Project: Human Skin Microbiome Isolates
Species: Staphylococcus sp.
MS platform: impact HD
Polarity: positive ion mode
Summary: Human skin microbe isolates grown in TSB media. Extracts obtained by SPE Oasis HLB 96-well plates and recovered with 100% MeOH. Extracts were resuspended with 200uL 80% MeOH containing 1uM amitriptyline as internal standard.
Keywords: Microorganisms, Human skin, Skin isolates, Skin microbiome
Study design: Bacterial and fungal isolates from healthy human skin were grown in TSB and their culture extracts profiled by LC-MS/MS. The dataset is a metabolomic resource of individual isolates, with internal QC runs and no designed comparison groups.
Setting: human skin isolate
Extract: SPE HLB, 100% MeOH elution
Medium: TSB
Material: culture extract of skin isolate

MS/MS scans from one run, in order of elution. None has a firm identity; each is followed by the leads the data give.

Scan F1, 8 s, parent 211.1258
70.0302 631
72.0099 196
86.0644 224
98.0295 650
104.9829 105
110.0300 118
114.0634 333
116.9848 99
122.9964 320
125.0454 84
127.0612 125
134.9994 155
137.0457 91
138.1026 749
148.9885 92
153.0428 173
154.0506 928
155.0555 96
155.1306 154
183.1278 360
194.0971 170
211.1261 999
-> No confident formula. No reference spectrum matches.

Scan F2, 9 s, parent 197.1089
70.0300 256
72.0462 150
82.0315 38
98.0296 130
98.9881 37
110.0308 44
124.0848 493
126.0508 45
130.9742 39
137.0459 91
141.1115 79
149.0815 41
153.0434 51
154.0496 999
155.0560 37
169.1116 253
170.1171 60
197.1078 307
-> No confident formula. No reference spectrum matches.

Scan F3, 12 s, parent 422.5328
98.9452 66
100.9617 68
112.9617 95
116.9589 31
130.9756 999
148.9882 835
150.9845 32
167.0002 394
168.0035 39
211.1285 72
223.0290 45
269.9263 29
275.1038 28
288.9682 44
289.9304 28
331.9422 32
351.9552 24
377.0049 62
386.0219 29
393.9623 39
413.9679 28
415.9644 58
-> Reads as inorganic or metal-containing ion. Estimated probability 0.80.

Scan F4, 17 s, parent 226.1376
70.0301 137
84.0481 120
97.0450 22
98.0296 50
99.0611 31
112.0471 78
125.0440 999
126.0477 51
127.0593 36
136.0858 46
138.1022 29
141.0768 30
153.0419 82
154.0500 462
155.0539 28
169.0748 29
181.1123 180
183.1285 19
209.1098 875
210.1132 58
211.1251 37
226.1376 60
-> Precursor loses NH3 to 209.1098. No confident formula. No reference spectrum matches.

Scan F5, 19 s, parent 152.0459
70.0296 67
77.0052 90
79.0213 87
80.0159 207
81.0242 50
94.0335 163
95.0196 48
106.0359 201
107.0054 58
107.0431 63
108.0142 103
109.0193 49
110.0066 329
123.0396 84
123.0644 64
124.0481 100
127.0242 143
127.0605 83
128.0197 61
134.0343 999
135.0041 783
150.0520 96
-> Tentative composition C6H6N3O2+. This scan alone may not settle the call. Much of the strong signal is not assigned to this ion.

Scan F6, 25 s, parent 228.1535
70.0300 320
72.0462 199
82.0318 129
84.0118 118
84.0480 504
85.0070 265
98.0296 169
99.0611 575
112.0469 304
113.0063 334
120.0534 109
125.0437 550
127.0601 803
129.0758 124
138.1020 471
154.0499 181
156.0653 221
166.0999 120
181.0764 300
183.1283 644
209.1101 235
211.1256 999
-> Precursor loses NH3 to 211.1256. No confident formula. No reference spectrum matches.

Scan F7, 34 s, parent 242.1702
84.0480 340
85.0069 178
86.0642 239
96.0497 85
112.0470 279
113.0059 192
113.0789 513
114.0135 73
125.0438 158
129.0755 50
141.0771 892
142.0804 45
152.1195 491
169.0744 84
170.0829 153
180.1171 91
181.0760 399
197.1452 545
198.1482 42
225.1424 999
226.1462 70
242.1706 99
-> Precursor loses NH3 to 225.1424. No confident formula. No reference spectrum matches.

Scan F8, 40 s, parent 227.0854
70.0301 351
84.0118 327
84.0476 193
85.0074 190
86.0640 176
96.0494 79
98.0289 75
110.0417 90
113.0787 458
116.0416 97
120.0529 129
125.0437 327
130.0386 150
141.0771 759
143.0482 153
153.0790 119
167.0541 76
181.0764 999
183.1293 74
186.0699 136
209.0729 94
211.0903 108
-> No confident formula. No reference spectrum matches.

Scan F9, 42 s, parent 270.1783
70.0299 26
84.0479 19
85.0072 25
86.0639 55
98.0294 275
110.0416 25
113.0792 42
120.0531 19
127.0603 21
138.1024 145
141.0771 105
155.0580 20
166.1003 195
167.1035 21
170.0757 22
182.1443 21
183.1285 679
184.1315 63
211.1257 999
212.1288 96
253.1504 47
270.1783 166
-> No confident formula. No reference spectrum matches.

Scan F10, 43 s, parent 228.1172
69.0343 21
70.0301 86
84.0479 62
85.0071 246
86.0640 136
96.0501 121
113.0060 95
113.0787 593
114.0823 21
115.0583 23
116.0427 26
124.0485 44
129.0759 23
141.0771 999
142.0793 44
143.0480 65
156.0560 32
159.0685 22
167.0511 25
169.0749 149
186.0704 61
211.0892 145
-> Precursor loses NH3 to 211.0892. No confident formula. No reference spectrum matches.

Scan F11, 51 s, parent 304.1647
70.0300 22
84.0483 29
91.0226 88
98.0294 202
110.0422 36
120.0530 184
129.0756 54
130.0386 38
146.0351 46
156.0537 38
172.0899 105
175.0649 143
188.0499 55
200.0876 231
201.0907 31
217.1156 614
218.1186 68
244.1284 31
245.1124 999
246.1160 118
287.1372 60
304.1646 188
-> Reads as magnesium adduct ion (MgC14H29O3Cl+). Estimated probability 0.91.

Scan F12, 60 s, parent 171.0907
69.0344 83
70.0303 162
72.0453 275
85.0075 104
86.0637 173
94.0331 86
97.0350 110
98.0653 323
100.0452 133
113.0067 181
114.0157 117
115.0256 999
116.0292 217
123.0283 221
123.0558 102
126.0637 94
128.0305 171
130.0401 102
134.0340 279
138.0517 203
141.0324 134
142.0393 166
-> No confident formula. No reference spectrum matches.

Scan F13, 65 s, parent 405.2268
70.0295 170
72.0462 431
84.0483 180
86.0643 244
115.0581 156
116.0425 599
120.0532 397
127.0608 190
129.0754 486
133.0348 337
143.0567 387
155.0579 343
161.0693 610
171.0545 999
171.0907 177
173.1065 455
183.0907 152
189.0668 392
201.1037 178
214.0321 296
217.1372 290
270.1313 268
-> No confident formula. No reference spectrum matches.

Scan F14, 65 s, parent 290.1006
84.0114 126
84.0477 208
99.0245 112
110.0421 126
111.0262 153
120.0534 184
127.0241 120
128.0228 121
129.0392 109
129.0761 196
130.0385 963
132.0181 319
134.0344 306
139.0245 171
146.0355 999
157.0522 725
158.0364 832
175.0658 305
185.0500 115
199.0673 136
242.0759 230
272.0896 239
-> Precursor loses H2O to 272.0896. Fragments with one fitting formula: 134.0344 C6H4N3O+. No confident formula. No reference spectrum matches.

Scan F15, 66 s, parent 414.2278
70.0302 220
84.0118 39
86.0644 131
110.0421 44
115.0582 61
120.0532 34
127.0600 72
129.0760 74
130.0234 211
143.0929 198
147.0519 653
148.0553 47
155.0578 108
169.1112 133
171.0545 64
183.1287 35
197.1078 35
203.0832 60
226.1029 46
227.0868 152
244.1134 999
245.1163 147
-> Reads as magnesium adduct ion (MgC18H36N3O4S+). Estimated probability 0.63.
